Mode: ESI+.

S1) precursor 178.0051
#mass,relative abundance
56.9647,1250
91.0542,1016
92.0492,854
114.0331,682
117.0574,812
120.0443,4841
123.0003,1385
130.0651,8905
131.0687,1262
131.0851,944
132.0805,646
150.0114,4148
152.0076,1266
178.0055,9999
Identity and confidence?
Neutral losses: CO to 150.0114. Eluted at 12.0 min.

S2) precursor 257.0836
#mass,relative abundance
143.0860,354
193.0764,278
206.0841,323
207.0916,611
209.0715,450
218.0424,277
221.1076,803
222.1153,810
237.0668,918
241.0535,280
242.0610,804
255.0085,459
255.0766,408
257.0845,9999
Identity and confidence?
Composition C15H14ClN2+; not identified further. Eluted at 12.0 min.

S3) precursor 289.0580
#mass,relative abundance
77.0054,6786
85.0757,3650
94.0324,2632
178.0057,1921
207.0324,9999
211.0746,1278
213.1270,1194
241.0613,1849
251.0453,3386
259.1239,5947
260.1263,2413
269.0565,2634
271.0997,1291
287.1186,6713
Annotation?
Composition C15H10N2NaO3+; not identified further. This ion alone may not settle the call. Some main peaks are unassigned, so the spectrum may be mixed. Eluted at 11.9 min.

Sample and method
Species: Pseudomonas aurantiaca
MS platform: maXis
Preparation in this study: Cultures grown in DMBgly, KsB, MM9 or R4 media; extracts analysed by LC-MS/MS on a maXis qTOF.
Run details: strain: PB-St2
Project: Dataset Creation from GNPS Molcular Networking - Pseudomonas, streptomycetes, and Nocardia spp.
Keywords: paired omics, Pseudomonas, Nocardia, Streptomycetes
